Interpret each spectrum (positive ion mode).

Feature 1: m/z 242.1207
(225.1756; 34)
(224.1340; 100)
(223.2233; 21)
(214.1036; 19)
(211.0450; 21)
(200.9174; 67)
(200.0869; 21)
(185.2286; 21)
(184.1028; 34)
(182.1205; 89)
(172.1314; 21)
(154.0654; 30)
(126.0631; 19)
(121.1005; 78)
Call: Small ions: 121.1005 C9H13+. It comes off at 0.0 min.

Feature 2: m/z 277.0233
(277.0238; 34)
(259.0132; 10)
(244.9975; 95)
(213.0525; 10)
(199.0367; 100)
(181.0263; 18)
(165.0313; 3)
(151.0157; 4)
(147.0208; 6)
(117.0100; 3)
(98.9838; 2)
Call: Reads as iron adduct ion (FeC8H15NO6+). Estimated probability 0.53. It comes off at 2.2 min.

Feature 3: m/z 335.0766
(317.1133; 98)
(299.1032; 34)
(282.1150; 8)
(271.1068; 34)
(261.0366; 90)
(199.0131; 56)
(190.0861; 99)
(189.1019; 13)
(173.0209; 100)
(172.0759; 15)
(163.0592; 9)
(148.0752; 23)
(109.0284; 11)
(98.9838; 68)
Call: Small ions: 109.0284 C6H5O2+. It comes off at 2.3 min.

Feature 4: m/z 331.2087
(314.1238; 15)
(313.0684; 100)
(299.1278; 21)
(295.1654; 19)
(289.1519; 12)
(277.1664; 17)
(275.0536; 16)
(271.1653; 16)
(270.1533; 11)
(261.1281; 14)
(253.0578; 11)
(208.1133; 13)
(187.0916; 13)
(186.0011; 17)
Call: Tentative composition C15H32NaO6+. Another ion of the same compound would help confirm this. It comes off at 3.0 min.

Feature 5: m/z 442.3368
(442.3338; 7) [precursor]
(424.7572; 6)
(380.8516; 21)
(365.8230; 3)
(363.3083; 4)
(362.8416; 43)
(357.1468; 31)
(322.8195; 8)
(251.1869; 7)
(233.1747; 12) [C12H25O4+]
(175.1330; 39) [C9H19O3+]
(158.1687; 3)
(117.0910; 100) [C6H13O2+]
(115.0756; 7) [C6H11O2+]
Call: [M+NH4]+ of C21H44O8, probably PPG (7), CC(O)COC(C)COC(C)COC(C)COC(C)COC(C)COC(C)CO. Estimated probability 0.72. It comes off at 3.2 min.
Structure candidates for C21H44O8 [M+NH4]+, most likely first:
0.72 PPG (7), CC(O)COC(C)COC(C)COC(C)COC(C)COC(C)COC(C)CO
0.28 none of these

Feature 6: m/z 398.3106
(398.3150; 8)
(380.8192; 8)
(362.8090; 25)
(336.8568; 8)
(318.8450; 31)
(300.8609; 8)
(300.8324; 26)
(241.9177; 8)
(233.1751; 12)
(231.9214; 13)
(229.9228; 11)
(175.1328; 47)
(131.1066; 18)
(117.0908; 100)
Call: Small ions: 131.1066 C7H15O2+, 117.0908 C6H13O2+. It comes off at 3.5 min.

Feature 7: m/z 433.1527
(433.1540; 100) [precursor]
(388.1974; 1)
(377.0914; 54) [C15H23O7P2+]
(347.0808; 5) [C14H21O6P2+]
(332.1342; 2)
(331.1306; 1)
(321.0287; 21) [C11H15O7P2+]
(244.9973; 2) [C5H11O7P2+]
(241.0627; 2) [C11H14O4P+]
(231.0781; 1)
(175.0154; 3) [C6H8O4P+]
(165.0312; 3) [C5H10O4P+]
(147.0206; 12) [C5H8O3P+]
(117.0099; 24)
Call: Tentative composition C19H31O7P2+. Estimated probability 0.54. It comes off at 4.5 min.
Structure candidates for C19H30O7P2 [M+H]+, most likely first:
0.16 CC(C)(C)c1ccc(OP2(=O)OCC3(COP(=O)(O)C3)CO2)c(C(C)(C)C)c1 (in silico)
0.84 none of these

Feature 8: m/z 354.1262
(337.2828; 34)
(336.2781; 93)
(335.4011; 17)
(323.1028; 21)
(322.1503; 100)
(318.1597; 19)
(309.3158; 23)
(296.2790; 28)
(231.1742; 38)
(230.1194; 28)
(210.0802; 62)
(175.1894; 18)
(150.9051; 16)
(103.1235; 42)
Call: Small ions: 103.1235 C5H15N2+. It comes off at 4.9 min.

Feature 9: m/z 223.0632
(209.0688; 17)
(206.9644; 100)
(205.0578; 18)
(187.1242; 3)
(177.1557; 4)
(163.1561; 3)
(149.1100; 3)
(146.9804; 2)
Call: Reads as siloxane background ion. This scan alone may not settle the call. Estimated probability 0.93. It comes off at 5.4 min.

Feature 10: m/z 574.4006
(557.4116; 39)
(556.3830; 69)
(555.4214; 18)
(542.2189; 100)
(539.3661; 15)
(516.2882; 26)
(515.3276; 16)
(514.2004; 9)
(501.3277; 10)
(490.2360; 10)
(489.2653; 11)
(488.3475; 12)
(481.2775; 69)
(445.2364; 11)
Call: Precursor loses H2O + NH3 to 539.3661, C3H9N to 515.3276. It comes off at 6.2 min.

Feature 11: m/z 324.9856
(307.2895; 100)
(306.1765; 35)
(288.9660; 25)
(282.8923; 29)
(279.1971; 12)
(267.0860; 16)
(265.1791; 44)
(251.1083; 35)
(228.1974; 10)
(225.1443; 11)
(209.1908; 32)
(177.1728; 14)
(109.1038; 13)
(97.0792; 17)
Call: Precursor loses 2 H2O to 288.9660. It comes off at 9.4 min.

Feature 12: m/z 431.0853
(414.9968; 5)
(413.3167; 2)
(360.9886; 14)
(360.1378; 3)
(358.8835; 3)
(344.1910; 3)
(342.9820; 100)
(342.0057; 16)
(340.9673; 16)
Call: Reads as inorganic or metal-containing ion. This scan alone may not settle the call. Estimated probability 0.78. It comes off at 9.4 min.

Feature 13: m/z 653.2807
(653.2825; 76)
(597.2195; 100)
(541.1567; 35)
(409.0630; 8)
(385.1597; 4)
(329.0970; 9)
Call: Precursor loses C4H8 to 597.2195. Formula candidates: C29H49O14S+, score 0.16. It comes off at 9.6 min.

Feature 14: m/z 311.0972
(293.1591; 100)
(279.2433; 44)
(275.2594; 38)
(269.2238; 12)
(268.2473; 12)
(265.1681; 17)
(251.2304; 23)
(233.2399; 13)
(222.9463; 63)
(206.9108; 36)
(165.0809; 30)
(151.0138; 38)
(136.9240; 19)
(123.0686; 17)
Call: Reads as siloxane background ion. This scan alone may not settle the call. Estimated probability 0.93. It comes off at 10.1 min.

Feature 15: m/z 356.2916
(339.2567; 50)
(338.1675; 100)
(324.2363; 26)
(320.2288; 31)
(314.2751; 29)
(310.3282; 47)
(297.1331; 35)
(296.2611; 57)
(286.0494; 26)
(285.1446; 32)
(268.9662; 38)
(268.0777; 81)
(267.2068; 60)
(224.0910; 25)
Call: The ion is C22H39NNaO+. Another ion of the same compound would help confirm this. Much of the strong signal is not assigned to this ion. It comes off at 10.6 min.

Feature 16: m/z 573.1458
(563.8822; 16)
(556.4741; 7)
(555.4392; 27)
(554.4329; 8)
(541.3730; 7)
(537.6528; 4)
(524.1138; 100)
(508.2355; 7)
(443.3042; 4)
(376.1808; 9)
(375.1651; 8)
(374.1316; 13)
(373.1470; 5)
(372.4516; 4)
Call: Not annotated. It comes off at 11.1 min.

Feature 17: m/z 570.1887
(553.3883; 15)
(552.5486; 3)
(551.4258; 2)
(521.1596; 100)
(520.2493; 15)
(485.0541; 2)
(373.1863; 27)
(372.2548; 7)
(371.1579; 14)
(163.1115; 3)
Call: Formula candidates: C28H32N3O8S+, score 0.09. It comes off at 11.2 min.

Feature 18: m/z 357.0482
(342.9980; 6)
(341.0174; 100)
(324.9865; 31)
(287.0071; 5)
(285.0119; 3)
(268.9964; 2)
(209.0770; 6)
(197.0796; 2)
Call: Reads as siloxane background ion. Estimated probability 0.95. It comes off at 11.4 min.

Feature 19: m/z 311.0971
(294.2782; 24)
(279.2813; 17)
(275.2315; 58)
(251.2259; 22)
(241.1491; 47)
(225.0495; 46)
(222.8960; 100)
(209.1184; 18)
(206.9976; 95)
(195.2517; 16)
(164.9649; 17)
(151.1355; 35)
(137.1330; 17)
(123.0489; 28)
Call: Reads as siloxane background ion. This scan alone may not settle the call. Estimated probability 0.93. It comes off at 12.1 min.

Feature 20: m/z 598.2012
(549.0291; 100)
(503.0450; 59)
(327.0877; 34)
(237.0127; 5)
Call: Reads as siloxane background ion. This scan alone may not settle the call. Estimated probability 0.93. It comes off at 12.3 min.

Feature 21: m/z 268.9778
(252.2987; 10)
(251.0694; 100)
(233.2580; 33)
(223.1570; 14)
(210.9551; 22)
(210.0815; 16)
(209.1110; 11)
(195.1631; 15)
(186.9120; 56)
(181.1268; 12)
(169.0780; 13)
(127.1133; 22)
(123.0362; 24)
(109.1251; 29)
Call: Reads as inorganic or metal-containing ion. This scan alone may not settle the call. Estimated probability 0.78. It comes off at 13.1 min.

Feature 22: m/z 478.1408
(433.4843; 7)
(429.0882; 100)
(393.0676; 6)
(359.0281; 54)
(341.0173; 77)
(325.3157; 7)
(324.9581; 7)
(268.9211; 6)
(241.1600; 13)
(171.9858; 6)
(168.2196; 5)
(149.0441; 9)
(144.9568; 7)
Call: Reads as siloxane background ion. Estimated probability 0.95. It comes off at 13.2 min.

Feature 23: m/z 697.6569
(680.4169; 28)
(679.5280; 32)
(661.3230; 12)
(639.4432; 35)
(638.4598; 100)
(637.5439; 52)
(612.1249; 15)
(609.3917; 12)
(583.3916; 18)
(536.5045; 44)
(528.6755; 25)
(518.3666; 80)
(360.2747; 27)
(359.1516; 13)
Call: Tentative composition C44H86N2NaO2+. Another ion of the same compound would help confirm this. Much of the strong signal is not assigned to this ion. It comes off at 13.8 min.

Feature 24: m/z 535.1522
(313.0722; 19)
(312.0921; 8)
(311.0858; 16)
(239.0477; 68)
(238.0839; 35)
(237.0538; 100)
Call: Formula candidates: C28H27N2O7S+, score 0.27. It comes off at 14.3 min.

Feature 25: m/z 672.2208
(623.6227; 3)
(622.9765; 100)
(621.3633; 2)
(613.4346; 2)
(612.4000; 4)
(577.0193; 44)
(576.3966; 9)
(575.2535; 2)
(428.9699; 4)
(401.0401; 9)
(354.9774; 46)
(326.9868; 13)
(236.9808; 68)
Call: Reads as siloxane background ion. This scan alone may not settle the call. Estimated probability 0.93. It comes off at 14.4 min.

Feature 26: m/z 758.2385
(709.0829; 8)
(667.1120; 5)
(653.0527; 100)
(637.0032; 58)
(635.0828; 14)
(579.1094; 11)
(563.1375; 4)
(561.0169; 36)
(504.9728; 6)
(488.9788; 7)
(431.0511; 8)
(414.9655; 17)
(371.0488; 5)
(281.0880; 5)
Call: Reads as siloxane background ion. This scan alone may not settle the call. Estimated probability 0.93. It comes off at 15.4 min.

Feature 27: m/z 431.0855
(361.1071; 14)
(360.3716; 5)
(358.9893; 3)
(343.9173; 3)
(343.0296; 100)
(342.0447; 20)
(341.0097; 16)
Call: Reads as inorganic or metal-containing ion. This scan alone may not settle the call. Estimated probability 0.78. It comes off at 16.2 min.

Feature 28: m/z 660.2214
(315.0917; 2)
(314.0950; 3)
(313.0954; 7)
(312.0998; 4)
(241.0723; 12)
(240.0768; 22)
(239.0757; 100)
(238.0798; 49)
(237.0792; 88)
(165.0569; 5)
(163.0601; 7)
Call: Small ions: 163.0601 C6H11O5+. It comes off at 16.6 min.

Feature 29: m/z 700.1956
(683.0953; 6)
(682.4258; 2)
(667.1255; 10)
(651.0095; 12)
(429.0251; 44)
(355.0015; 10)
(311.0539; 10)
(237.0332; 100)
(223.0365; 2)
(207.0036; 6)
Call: Reads as siloxane background ion. This scan alone may not settle the call. Estimated probability 0.93. It comes off at 19.4 min.

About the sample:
Instrument: LTQ Velos ETD
Run type: pooled QC
Method: LC-MS/MS lipidomics positive mode
Title: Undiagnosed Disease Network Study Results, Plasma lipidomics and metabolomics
